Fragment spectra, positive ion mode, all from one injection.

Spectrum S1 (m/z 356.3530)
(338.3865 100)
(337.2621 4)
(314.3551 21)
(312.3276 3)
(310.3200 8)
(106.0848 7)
The ion is C22H46NO2+. Much of the strong signal is not assigned to this ion. RT 964 s.

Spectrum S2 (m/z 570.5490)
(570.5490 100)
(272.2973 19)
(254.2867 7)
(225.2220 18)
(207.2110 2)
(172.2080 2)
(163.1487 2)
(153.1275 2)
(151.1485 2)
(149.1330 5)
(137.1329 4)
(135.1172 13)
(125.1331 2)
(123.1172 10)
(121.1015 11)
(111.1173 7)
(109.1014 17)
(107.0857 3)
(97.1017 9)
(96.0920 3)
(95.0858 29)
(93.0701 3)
By mass alone: 163.1487 C12H19+, 151.1485 C11H19+, 149.1330 C11H17+, 137.1329 C10H17+, 135.1172 C10H15+, 125.1331 C9H17+, 123.1172 C9H15+, 121.1015 C9H13+, 111.1173 C8H15+, 109.1014 C8H13+, 107.0857 C8H11+, 97.1017 C7H13+, 95.0858 C7H11+, 93.0701 C7H9+. RT 950 s.

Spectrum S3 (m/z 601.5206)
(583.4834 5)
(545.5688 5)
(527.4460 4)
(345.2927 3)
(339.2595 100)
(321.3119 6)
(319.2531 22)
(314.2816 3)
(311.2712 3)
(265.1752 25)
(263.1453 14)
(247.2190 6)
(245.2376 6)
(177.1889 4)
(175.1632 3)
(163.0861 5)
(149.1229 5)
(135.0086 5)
Tentative composition C39H69O4+. Much of the strong signal is not assigned to this ion. RT 948 s.

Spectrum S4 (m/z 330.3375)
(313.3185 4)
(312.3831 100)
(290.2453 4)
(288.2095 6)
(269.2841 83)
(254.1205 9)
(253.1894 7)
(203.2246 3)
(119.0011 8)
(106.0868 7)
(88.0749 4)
The ion is C20H44NO2+. Much of the strong signal is not assigned to this ion. RT 963 s.

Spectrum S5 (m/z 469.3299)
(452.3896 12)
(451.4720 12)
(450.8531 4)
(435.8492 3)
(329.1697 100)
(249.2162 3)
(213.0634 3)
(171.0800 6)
Tentative composition C28H46NaO4+. This ion alone may not settle the call. RT 961 s.

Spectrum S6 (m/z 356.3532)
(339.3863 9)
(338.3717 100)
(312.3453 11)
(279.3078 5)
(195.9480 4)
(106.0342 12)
The ion is C22H46NO2+. Much of the strong signal is not assigned to this ion. RT 955 s.

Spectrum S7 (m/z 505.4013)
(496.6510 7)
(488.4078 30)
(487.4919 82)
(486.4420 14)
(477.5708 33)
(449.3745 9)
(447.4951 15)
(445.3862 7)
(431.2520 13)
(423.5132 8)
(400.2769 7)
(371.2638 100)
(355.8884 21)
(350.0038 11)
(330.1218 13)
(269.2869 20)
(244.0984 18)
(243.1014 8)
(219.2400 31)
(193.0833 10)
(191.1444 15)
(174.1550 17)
Tentative composition C30H53N2O4+. A better scan would help confirm this. Much of the strong signal is not assigned to this ion. RT 955 s.

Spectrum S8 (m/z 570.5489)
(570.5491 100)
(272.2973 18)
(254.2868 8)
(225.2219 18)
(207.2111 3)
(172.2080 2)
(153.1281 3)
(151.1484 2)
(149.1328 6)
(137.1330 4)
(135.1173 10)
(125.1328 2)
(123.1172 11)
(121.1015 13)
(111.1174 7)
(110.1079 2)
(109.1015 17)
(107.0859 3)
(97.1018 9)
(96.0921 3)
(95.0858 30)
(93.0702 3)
By mass alone: 153.1281 C10H17O+, 151.1484 C11H19+, 149.1328 C11H17+, 137.1330 C10H17+, 135.1173 C10H15+, 125.1328 C9H17+, 123.1172 C9H15+, 121.1015 C9H13+, 111.1174 C8H15+, 109.1015 C8H13+, 107.0859 C8H11+, 97.1018 C7H13+, 95.0858 C7H11+, 93.0702 C7H9+. RT 962 s.

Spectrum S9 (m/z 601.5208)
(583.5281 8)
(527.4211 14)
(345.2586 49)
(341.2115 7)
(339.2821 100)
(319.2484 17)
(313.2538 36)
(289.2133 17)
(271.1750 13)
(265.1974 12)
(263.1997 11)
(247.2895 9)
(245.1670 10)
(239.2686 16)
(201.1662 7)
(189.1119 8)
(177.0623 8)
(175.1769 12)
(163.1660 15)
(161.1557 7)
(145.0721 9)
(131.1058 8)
The ion is C39H69O4+. A better scan would help confirm this. Much of the strong signal is not assigned to this ion. RT 968 s.

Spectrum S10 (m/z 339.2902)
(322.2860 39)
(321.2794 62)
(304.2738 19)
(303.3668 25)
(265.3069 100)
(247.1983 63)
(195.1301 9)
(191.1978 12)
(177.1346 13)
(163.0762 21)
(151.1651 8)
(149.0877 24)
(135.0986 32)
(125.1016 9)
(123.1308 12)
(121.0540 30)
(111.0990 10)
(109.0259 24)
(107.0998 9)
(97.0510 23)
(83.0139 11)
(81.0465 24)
Tentative composition C21H39O3+. Much of the strong signal is not assigned to this ion. RT 949 s.

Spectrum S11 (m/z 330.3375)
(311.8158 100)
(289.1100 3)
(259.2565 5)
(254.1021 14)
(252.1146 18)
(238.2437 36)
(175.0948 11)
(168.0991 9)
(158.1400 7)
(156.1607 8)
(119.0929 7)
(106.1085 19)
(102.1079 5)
Tentative composition C20H44NO2+. Much of the strong signal is not assigned to this ion. RT 953 s.

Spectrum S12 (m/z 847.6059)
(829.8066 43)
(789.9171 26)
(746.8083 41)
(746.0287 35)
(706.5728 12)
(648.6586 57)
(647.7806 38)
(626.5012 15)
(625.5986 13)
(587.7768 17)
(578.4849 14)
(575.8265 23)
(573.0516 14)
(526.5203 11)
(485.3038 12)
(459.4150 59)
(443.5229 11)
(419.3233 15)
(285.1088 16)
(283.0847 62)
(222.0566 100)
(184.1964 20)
Tentative composition C48H83N2O10+. RT 952 s.

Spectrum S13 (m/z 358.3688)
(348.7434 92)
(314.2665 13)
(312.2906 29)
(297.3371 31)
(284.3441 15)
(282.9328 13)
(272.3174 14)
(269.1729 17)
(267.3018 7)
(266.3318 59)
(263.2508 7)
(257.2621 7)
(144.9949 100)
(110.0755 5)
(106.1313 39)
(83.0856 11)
Tentative composition C22H48NO2+. RT 968 s.

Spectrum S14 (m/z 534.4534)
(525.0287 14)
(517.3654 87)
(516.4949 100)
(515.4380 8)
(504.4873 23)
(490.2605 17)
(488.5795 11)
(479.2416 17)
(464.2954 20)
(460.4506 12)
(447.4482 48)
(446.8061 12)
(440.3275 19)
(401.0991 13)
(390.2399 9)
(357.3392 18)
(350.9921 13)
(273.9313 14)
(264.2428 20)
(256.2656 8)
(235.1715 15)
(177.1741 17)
Tentative composition C33H60NO4+. A better scan would help confirm this. Much of the strong signal is not assigned to this ion. RT 951 s.

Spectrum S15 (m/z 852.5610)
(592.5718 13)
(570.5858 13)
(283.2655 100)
Tentative composition C43H83NO13P+. A better scan would help confirm this. RT 953 s.

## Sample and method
Species: Homo sapiens
Instrument: LTQ Orbitrap Velos
Time: 48 h
Material: cells
Strain: HEK293T
Treatment: viral protein M plasmid
Project: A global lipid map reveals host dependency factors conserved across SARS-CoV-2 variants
